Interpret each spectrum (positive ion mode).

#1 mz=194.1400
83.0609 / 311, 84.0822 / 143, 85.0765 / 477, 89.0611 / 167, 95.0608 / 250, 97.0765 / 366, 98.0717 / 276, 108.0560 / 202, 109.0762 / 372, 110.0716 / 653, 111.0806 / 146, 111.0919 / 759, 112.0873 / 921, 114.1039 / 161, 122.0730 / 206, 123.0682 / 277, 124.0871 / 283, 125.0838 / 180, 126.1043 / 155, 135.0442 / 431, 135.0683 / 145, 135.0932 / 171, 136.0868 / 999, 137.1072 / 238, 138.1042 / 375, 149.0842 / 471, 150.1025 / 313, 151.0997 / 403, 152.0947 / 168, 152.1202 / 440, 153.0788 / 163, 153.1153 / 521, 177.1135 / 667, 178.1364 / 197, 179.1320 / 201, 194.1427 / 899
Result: Precursor loses NH3 to 177.1135. Ranked ion formulas (unconfirmed): C9H16N5+ (67% of fragment height). The first would be C9H15N5 as [M+H]+. If C9H16N5+: fragment formulas: 150.1025 C8H12N3+, 137.1072 C8H13N2+, 136.0868 C7H10N3+, 124.0871 C6H10N3+, 112.0873 C5H10N3+, 111.0919 C6H11N2+, 110.0716 C5H8N3+, 109.0762 C6H9N2+, 108.0560 C5H6N3+, 98.0717 C4H8N3+, 97.0765 C5H9N2+, 95.0608 C5H7N2+, 85.0765 C4H9N2+, 83.0609 C4H7N2+. RT = 7.4 min

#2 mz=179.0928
81.0452 / 61 [C4H5N2+ (loss of C4H6N2O)], 83.0610 / 71 [C4H7N2+ (loss of C4H4N2O)], 85.0766 / 36, 95.0608 / 278 [C5H7N2+ (loss of C3H4N2O)], 96.0560 / 80 [C4H6N3+ (loss of C4H5NO)], 97.0764 / 145 [C5H9N2+ (loss of C3H2N2O)], 98.0717 / 50 [C4H8N3+ (loss of C4H3NO)], 109.0764 / 70 [C6H9N2+ (loss of C2H2N2O)], 110.0715 / 235 [C5H8N3+ (loss of C3H3NO)], 111.0807 / 36, 111.0918 / 109 [C6H11N2+ (loss of C2N2O)], 112.0872 / 168 [C5H10N3+ (loss of C3HNO)], 116.9720 / 110, 119.0493 / 37, 120.0558 / 74 [C6H6N3+ (loss of C2H5NO)], 121.0761 / 67 [C7H9N2+ (loss of CH2N2O)], 122.0714 / 125 [C6H8N3+ (loss of C2H3NO)], 123.0917 / 52, 124.0870 / 55 [C6H10N3+ (loss of C2HNO)], 134.0710 / 37, 136.0868 / 245 [C7H10N3+ (loss of HNCO)], 137.0820 / 999 [C6H9N4+ (loss of C2H2O)], 137.1059 / 82, 138.0659 / 64 [C6H8N3O+ (loss of C2H3N)], 138.0862 / 71, 138.1023 / 248, 139.0613 / 90 [C5H7N4O+ (loss of C3H4)], 139.0976 / 146, 139.9877 / 57, 151.0978 / 40 [C7H11N4+ (loss of CO)], 152.0821 / 45 [C7H10N3O+ (loss of HCN)], 161.0820 / 79 [C8H9N4+ (loss of H2O)], 162.1024 / 120, 163.0969 / 63, 164.1182 / 54, 179.0926 / 222 [precursor]
Result: C8H11N4O+; most likely C8H10N4O as [M+H]+. No structure assigned. Confidence 0.83. RT = 7.6 min

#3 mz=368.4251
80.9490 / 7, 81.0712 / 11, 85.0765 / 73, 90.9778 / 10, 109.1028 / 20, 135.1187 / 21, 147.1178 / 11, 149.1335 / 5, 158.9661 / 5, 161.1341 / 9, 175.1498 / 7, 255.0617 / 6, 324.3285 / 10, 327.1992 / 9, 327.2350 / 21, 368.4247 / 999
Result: Best ion formula, uncertain: C25H54N+. The call may need more than this one scan. RT = 7.5 min

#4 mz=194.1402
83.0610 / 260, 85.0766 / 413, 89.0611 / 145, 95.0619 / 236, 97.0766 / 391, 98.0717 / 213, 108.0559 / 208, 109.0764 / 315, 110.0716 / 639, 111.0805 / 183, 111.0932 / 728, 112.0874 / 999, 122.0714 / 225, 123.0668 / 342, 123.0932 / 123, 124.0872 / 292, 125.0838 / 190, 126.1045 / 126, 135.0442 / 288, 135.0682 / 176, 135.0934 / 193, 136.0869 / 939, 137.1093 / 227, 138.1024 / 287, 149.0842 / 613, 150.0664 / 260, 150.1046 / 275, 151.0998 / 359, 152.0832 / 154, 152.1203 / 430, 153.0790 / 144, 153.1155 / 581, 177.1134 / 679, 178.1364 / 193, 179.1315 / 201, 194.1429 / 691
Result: Precursor loses NH3 to 177.1134. Fragments with one fitting formula: 138.1024 C7H12N3+, 136.0869 C7H10N3+, 124.0872 C6H10N3+, 122.0714 C6H8N3+, 110.0716 C5H8N3+, 109.0764 C6H9N2+, 108.0559 C5H6N3+, 97.0766 C5H9N2+, 85.0766 C4H9N2+, 83.0610 C4H7N2+. Possible markers: 110.0716 (histidine immonium). RT = 7.5 min

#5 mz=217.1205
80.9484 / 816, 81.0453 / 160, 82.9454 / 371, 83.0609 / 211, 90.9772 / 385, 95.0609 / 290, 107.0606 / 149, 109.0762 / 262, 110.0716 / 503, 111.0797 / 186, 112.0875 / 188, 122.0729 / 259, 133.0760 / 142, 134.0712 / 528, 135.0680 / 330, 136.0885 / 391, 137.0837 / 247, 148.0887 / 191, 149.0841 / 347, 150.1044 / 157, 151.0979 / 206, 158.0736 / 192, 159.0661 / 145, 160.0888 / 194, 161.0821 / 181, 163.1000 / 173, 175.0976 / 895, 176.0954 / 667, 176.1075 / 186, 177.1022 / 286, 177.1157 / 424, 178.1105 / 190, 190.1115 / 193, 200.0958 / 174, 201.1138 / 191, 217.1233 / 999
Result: Fragments with one fitting formula: 161.0821 C8H9N4+, 134.0712 C7H8N3+, 110.0716 C5H8N3+, 109.0762 C6H9N2+, 95.0609 C5H7N2+, 83.0609 C4H7N2+, 81.0453 C4H5N2+. Possible markers: 110.0716 (histidine immonium). RT = 7.6 min

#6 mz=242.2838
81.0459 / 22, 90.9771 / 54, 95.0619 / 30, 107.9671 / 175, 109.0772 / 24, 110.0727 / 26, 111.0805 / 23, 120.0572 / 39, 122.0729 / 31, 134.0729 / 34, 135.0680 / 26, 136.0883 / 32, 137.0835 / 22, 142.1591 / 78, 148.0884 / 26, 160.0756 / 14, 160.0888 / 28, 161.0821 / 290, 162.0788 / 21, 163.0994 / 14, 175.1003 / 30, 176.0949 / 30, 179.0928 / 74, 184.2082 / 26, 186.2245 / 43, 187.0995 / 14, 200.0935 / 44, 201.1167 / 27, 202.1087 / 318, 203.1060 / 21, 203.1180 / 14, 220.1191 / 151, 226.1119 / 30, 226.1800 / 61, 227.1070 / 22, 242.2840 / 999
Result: Best ion formula, uncertain: C16H36N+. RT = 7.5 min

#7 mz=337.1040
81.0708 / 27 [C6H9+], 81.1155 / 11, 83.0866 / 15, 95.0863 / 13 [C7H11+], 109.0772 / 16, 110.0727 / 14, 135.0045 / 73 [C5H4NaO3+], 144.9998 / 12, 158.8092 / 11, 175.0992 / 17, 200.0976 / 12, 203.0672 / 13 [C10H12NaO3+], 206.1166 / 18, 226.0872 / 14, 337.1043 / 999 [precursor]
Result: Best ion formula, uncertain: C18H18NaO5+. Confidence 0.85. RT = 7.5 min

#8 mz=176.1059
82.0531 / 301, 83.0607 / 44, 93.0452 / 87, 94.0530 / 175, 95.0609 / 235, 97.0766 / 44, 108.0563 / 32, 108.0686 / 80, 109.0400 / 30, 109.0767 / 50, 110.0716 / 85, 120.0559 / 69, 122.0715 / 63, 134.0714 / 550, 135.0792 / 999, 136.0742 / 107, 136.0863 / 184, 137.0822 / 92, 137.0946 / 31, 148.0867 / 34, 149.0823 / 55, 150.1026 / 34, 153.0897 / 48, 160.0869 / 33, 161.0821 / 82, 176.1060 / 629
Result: Fragments with one fitting formula: 161.0821 C8H9N4+, 149.0823 C7H9N4+, 137.0822 C6H9N4+, 134.0714 C7H8N3+, 122.0715 C6H8N3+, 120.0559 C6H6N3+, 110.0716 C5H8N3+, 109.0767 C6H9N2+. RT = 7.5 min

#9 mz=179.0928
81.0453 / 56 [C4H5N2+ (loss of C4H6N2O)], 83.0609 / 53 [C4H7N2+ (loss of C4H4N2O)], 95.0608 / 264 [C5H7N2+ (loss of C3H4N2O)], 96.0559 / 81 [C4H6N3+ (loss of C4H5NO)], 97.0764 / 151 [C5H9N2+ (loss of C3H2N2O)], 98.0716 / 36, 109.0764 / 60 [C6H9N2+ (loss of C2H2N2O)], 110.0716 / 198 [C5H8N3+ (loss of C3H3NO)], 111.0806 / 43, 111.0919 / 106 [C6H11N2+ (loss of C2N2O)], 112.0873 / 147 [C5H10N3+ (loss of C3HNO)], 116.9721 / 132, 119.0491 / 57, 120.0559 / 70 [C6H6N3+ (loss of C2H5NO)], 121.0761 / 53 [C7H9N2+ (loss of CH2N2O)], 122.0714 / 114 [C6H8N3+ (loss of C2H3NO)], 123.0919 / 48, 124.0870 / 48 [C6H10N3+ (loss of C2HNO)], 134.0712 / 38, 136.0869 / 199 [C7H10N3+ (loss of HNCO)], 137.0821 / 999 [C6H9N4+ (loss of C2H2O)], 137.1058 / 71, 138.0670 / 50 [C6H8N3O+ (loss of C2H3N)], 138.0858 / 82, 138.1023 / 230, 139.0613 / 82 [C5H7N4O+ (loss of C3H4)], 139.0976 / 112, 139.9879 / 71, 151.0974 / 33, 152.0817 / 32, 153.1133 / 32, 161.0823 / 77 [C8H9N4+ (loss of H2O)], 162.1023 / 110, 163.0968 / 57, 164.1180 / 40, 179.0928 / 226 [precursor]
Result: C8H11N4O+; most likely C8H10N4O as [M+H]+. No structure assigned. Confidence 0.83. RT = 7.4 min

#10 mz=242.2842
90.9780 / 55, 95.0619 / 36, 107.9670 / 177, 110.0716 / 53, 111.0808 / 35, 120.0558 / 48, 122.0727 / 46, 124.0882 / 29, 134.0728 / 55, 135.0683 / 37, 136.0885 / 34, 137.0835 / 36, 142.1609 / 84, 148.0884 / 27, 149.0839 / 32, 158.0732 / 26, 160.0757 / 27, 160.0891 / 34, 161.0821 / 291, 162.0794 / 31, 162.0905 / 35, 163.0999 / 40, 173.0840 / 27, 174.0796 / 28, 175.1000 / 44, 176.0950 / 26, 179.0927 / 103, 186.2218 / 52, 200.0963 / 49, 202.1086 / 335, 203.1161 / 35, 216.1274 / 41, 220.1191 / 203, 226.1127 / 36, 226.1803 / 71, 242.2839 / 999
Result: Best ion formula, uncertain: C16H36N+. Some main peaks are unassigned, so the spectrum may be mixed. RT = 7.6 min

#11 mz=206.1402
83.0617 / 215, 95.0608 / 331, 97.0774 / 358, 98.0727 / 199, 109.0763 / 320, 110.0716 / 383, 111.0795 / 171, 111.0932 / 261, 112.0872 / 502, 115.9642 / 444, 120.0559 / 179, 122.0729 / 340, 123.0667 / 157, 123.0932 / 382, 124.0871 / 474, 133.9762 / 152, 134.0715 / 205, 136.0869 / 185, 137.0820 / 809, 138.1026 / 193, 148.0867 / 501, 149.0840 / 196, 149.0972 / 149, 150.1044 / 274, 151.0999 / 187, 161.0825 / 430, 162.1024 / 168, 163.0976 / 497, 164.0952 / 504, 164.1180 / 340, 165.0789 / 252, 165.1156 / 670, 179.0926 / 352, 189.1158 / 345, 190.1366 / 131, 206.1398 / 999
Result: Best ion formula, uncertain: C10H16N5+. RT = 7.6 min

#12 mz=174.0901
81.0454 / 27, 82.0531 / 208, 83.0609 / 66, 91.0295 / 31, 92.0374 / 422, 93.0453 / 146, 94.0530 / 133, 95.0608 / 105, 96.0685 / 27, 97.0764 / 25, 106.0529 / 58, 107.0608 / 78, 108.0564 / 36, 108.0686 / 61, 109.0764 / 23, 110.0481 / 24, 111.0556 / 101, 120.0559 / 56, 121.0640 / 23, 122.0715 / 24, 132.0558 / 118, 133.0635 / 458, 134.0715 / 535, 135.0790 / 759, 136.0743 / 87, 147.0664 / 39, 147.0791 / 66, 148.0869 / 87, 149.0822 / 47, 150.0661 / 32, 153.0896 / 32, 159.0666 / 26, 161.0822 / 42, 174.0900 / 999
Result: Fragments with one fitting formula: 161.0822 C8H9N4+, 147.0664 C7H7N4+, 134.0715 C7H8N3+, 132.0558 C7H6N3+, 120.0559 C6H6N3+, 107.0608 C6H7N2+. RT = 7.4 min

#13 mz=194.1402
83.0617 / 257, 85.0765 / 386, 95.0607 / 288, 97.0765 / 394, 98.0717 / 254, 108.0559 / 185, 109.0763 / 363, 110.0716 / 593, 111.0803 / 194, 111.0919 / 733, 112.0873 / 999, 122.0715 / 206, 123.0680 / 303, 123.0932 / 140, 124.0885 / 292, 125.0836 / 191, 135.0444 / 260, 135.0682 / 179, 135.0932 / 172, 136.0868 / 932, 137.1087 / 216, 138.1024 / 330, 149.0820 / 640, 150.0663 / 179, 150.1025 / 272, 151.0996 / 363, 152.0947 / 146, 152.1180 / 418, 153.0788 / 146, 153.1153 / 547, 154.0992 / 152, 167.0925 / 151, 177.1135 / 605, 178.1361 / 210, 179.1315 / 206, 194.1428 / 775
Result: Precursor loses NH3 to 177.1135, C2H7N to 149.0820. Ranked ion formulas (unconfirmed): C9H16N5+ (74% of fragment height). The first would be C9H15N5 as [M+H]+. If C9H16N5+: fragments: 152.1180 C8H14N3+, 150.1025 C8H12N3+, 149.0820 C7H9N4+, 138.1024 C7H12N3+, 136.0868 C7H10N3+, 122.0715 C6H8N3+, 112.0873 C5H10N3+, 111.0919 C6H11N2+, 110.0716 C5H8N3+, 109.0763 C6H9N2+, 108.0559 C5H6N3+, 98.0717 C4H8N3+, 97.0765 C5H9N2+, 95.0607 C5H7N2+, 85.0765 C4H9N2+. RT = 7.6 min

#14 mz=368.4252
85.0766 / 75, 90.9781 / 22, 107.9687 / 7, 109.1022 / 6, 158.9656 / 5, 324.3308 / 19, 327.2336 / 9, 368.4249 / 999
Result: Best ion formula, uncertain: C25H54N+. This scan alone may not settle the call. RT = 7.4 min

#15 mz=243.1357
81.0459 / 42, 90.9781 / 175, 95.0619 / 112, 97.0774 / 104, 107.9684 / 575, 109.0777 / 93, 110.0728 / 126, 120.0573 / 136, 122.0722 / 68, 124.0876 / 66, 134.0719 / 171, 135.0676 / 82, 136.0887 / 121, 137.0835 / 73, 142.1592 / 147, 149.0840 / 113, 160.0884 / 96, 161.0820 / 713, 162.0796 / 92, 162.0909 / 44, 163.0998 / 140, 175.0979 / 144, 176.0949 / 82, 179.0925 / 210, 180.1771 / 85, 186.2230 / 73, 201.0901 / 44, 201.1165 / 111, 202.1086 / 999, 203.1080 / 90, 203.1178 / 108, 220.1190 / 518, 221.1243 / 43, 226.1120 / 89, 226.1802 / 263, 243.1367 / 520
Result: The ion is C12H15N6+. Another ion of the same compound would help confirm this. RT = 7.5 min

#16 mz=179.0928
81.0453 / 57 [C4H5N2+ (loss of C4H6N2O)], 83.0608 / 52 [C4H7N2+ (loss of C4H4N2O)], 85.0765 / 36, 95.0608 / 269 [C5H7N2+ (loss of C3H4N2O)], 96.0561 / 85 [C4H6N3+ (loss of C4H5NO)], 97.0765 / 136 [C5H9N2+ (loss of C3H2N2O)], 98.0717 / 60 [C4H8N3+ (loss of C4H3NO)], 109.0765 / 52 [C6H9N2+ (loss of C2H2N2O)], 110.0716 / 192 [C5H8N3+ (loss of C3H3NO)], 111.0802 / 37, 111.0919 / 108 [C6H11N2+ (loss of C2N2O)], 112.0873 / 149 [C5H10N3+ (loss of C3HNO)], 116.9721 / 147, 119.0492 / 42, 120.0559 / 64 [C6H6N3+ (loss of C2H5NO)], 121.0762 / 68 [C7H9N2+ (loss of CH2N2O)], 122.0715 / 111 [C6H8N3+ (loss of C2H3NO)], 123.0915 / 49, 124.0872 / 43 [C6H10N3+ (loss of C2HNO)], 134.0713 / 38, 136.0869 / 204 [C7H10N3+ (loss of HNCO)], 137.0821 / 999 [C6H9N4+ (loss of C2H2O)], 137.1059 / 83, 138.0670 / 71 [C6H8N3O+ (loss of C2H3N)], 138.0862 / 70, 138.1024 / 244, 139.0613 / 85 [C5H7N4O+ (loss of C3H4)], 139.0977 / 118, 139.9877 / 65, 151.0973 / 35, 155.9740 / 37, 161.0821 / 85 [C8H9N4+ (loss of H2O)], 162.1025 / 110, 163.0970 / 54, 164.1184 / 38, 179.0929 / 211 [precursor]
Result: C8H11N4O+; most likely C8H10N4O as [M+H]+. No structure assigned. Confidence 0.83. RT = 7.5 min

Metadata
Source given for the study: environmental samples
Acquired on: Q-Exactive
Preparation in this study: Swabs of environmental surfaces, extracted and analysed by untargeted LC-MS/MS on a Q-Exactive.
Material: environmental swab
Setting: human habitat
Study: MS Human Habitat Group 2
Tags: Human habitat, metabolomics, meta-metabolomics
